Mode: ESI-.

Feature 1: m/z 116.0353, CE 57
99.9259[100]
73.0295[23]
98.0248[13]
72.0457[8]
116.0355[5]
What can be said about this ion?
Ion formula C4H6NO3-; adduct and structure open. Much of the strong signal is not assigned to this ion. tR 1.2 min.

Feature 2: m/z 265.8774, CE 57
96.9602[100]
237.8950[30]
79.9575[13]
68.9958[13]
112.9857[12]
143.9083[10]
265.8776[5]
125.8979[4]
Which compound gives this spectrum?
Likely inorganic or metal-containing ion. The spectrum may be mixed. tR 1.2 min.

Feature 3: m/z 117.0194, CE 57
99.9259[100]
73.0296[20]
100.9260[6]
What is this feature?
Ion formula C4H5O4-; adduct and structure open. The spectrum may be mixed. tR 1.2 min.

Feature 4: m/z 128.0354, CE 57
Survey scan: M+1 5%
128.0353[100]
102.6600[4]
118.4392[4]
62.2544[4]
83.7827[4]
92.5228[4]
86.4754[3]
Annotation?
Ion formula C5H6NO3-; adduct and structure open. A better scan would help confirm this. tR 1.2 min.

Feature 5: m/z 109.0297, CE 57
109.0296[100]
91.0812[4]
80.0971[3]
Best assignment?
Ion formula C6H5O2-; adduct and structure open. A better scan would help confirm this. tR 1.2 min.

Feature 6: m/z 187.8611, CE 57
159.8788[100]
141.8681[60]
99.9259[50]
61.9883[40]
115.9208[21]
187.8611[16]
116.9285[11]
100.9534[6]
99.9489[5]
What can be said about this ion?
Likely inorganic or metal-containing ion. tR 1.2 min.

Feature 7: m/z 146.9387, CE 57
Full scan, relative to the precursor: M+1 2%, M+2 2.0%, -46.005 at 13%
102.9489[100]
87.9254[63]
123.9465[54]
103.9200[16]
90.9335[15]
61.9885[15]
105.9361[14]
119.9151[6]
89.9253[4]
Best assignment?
Likely inorganic or metal-containing ion. tR 1.2 min.

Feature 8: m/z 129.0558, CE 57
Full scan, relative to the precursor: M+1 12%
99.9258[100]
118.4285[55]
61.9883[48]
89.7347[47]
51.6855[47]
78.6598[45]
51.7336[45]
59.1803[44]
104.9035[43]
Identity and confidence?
Ion formula probably C6H9O3-. Much of the strong signal is not assigned to this ion. tR 1.2 min.

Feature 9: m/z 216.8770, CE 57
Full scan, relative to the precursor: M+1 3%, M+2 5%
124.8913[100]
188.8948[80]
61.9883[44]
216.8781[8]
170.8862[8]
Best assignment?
Likely inorganic or metal-containing ion. tR 1.2 min.

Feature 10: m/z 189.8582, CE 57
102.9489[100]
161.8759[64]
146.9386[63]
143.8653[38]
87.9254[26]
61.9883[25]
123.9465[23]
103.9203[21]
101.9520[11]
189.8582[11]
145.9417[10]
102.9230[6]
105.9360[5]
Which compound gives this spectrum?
Likely inorganic or metal-containing ion. tR 1.2 min.

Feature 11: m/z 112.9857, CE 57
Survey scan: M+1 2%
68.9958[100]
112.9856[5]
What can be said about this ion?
Likely Trifluoroacetic acid, O=C(O)C(F)(F)F (C2HF3O2, [M-H]-). Likely class: Carboxylic acids and derivatives. A better scan would help confirm this. tR 1.2 min.
Peak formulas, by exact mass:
  68.9958 CF3- (CO2 lost)
  112.9856 C2F3O2- precursor
Possible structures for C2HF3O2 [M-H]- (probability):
  Trifluoroacetic acid, O=C(O)C(F)(F)F (0.72)
  other (0.28)

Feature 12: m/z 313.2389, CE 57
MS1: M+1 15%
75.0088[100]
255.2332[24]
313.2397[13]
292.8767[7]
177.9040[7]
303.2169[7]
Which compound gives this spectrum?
Likely formula C18H34O4 ([M-H]-, ion C18H33O4-). tR 1.2 min.
Peak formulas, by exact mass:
  75.0088 C2H3O3-
  255.2332 C16H31O2- (C2H2O2 lost)
  313.2397 C18H33O4- precursor
Possible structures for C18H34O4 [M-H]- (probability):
  2-hexadecanoyloxyacetic acid, CCCCCCCCCCCCCCCC(=O)OCC(=O)O (0.16)
  other (0.84)

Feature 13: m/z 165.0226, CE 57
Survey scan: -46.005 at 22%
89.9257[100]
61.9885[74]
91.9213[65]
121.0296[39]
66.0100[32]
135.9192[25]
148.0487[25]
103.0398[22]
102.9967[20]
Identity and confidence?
Likely inorganic or metal-containing ion. A better scan would help confirm this. tR 1.2 min.

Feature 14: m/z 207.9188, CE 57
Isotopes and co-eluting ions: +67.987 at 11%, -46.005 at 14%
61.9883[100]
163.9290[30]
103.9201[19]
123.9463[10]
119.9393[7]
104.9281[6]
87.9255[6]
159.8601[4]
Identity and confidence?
Likely inorganic or metal-containing ion. tR 1.2 min.

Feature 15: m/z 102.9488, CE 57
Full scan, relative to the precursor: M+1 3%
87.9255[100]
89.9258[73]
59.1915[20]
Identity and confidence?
Likely inorganic or metal-containing ion. A better scan would help confirm this. tR 1.2 min.

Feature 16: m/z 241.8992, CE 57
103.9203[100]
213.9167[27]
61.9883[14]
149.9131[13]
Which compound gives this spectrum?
Likely inorganic or metal-containing ion. tR 1.3 min.

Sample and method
Organism listed for the study: Eggerthella lenta
MS platform: Thermo Q Exactive HF hybrid Orbitrap
Sample metadata: chromatography: HILIC; ACQUITY UPLC BEH Amide (150 x 2.1mm,1.7um); time point: TP3; strain: 2243; material: Bacterial culture supernatant; sample: R_2243_TP3i_3; arg group: R
Title: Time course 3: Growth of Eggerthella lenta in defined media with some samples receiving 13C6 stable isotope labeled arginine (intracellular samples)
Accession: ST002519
